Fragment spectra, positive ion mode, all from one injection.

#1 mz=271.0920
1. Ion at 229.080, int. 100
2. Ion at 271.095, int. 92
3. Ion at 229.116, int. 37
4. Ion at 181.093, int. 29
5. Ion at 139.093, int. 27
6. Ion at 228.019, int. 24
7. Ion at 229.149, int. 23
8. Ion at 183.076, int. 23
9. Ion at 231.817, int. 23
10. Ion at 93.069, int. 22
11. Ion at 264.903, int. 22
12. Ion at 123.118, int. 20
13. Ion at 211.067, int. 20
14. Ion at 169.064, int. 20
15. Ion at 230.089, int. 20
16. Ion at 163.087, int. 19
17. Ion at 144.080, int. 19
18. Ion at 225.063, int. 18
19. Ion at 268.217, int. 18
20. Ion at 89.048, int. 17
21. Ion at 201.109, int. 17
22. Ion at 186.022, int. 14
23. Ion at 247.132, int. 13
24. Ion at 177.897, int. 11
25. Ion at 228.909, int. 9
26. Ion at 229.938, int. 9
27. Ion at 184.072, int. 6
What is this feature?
Mass differences fit C2H2O to 229.080. Observed at 1.7 min.

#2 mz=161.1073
1. Ion at 144.079, int. 100 "C10H10N+ (loss of NH3)"
2. Ion at 161.108, int. 21 "C10H13N2+ precursor"
3. Ion at 118.049, int. 12
4. Ion at 127.073, int. 12
5. Ion at 113.965, int. 12
6. Ion at 142.097, int. 12
7. Ion at 97.966, int. 11
8. Ion at 143.999, int. 11
9. Ion at 134.106, int. 9
10. Ion at 144.032, int. 9
11. Ion at 145.084, int. 9
12. Ion at 141.957, int. 9
13. Ion at 143.080, int. 8
14. Ion at 118.084, int. 8
15. Ion at 139.042, int. 5
16. Ion at 98.989, int. 4
17. Ion at 145.851, int. 3
Which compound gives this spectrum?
Best ion formula, uncertain: C10H13N2+. Class: Indoles and derivatives. Observed at 1.8 min.
Structure candidates for C10H12N2 [M+H]+, most likely first: 0.17 Tryptamine, NCCc1c[nH]c2ccccc12; 0.04 Anatabine, C1=CCC(c2cccnc2)NC1; 0.79 something else

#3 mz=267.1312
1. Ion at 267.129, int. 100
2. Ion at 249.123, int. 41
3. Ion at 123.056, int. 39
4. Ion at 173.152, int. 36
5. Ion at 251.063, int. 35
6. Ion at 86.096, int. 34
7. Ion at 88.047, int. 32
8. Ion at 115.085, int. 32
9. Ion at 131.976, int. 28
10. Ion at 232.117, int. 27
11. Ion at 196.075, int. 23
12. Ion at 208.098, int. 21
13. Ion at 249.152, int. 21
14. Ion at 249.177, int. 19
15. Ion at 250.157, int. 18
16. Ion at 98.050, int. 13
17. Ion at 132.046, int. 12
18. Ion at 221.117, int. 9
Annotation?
By mass alone: 115.085 C5H11N2O+, 86.096 C5H12N+. Commonly read as 86.096 (leucine or isoleucine immonium), though other structures fit. Observed at 1.8 min.

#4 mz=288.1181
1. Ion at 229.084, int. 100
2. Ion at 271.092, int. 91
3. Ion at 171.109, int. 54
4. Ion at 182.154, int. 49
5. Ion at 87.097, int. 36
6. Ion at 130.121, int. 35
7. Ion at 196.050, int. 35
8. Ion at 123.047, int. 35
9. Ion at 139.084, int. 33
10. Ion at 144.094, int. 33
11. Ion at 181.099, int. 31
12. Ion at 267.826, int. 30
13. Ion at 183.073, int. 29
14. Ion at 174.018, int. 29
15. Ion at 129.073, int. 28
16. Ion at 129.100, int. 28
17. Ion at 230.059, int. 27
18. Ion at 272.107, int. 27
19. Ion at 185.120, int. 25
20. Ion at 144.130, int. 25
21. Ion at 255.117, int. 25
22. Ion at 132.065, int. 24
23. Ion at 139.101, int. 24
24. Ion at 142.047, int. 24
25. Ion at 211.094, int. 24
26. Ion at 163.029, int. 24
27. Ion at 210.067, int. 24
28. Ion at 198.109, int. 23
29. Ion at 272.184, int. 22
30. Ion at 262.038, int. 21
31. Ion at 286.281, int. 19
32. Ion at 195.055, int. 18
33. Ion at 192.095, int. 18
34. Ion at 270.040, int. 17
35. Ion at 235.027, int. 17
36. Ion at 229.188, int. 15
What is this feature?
Best ion formula, uncertain: C11H18N3O6+. Another ion of the same compound would help confirm this. Observed at 2.1 min.

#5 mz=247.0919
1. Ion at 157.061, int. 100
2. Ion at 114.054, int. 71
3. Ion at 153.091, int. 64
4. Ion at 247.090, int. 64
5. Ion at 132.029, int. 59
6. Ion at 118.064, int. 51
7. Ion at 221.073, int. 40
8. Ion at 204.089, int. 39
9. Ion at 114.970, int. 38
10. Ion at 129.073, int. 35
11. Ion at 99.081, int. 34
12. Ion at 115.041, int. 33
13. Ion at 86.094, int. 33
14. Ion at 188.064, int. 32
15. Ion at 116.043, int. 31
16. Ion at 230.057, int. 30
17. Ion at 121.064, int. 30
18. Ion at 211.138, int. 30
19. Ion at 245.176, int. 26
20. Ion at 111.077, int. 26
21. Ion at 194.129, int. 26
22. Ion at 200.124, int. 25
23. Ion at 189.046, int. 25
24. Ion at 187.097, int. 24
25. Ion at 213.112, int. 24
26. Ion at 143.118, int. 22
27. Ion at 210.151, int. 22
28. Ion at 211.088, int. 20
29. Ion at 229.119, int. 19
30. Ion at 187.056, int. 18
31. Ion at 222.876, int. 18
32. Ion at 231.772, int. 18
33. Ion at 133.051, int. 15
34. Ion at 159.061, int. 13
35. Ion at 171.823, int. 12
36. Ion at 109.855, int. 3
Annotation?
Formula candidates: C9H15N2O6+ (score 0.08, explains 40%). Observed at 2.3 min.

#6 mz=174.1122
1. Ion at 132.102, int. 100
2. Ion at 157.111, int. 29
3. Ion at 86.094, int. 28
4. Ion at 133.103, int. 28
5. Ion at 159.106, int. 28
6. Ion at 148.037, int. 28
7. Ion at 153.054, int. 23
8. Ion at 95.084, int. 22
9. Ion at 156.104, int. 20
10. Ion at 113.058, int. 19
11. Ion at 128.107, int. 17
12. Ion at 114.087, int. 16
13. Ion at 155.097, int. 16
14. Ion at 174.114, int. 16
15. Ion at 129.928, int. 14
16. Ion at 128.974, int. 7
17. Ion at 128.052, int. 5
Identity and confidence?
Likely formula C8H15NO3 ([M+H]+, ion C8H16NO3+). Observed at 2.5 min.

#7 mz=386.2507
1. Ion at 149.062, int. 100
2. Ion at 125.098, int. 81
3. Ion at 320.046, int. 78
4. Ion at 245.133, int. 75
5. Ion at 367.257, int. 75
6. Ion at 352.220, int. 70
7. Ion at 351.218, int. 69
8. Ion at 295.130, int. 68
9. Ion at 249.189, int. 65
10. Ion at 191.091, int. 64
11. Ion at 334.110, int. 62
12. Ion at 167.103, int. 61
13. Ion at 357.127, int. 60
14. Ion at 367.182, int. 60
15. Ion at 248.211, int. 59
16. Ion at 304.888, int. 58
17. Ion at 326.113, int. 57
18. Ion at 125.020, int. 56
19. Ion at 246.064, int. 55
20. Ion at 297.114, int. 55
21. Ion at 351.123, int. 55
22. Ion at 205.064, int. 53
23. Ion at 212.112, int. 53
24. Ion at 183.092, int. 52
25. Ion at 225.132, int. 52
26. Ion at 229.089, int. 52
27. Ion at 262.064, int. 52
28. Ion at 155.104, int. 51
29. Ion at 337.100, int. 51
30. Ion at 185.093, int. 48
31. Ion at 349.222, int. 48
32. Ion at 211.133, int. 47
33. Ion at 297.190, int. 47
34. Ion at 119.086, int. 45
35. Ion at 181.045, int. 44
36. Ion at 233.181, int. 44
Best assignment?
Best ion formula, uncertain: C20H36NO6+. This scan alone may not settle the call. Some main peaks are unassigned, so the spectrum may be mixed. Observed at 3.8 min.

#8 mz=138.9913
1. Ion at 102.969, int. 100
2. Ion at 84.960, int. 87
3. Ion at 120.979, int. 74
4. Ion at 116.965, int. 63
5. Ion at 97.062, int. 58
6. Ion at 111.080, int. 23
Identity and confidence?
Reads as inorganic or metal-containing ion. Observed at 3.9 min.

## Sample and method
Source: Homo sapiens
MS platform: maXis
This injection: method: C18 positive ESI, maXis Q-TOF; material: skin swab, Foot; clinical group: healthy; treatment: personal products resumed; time: week 9
Title: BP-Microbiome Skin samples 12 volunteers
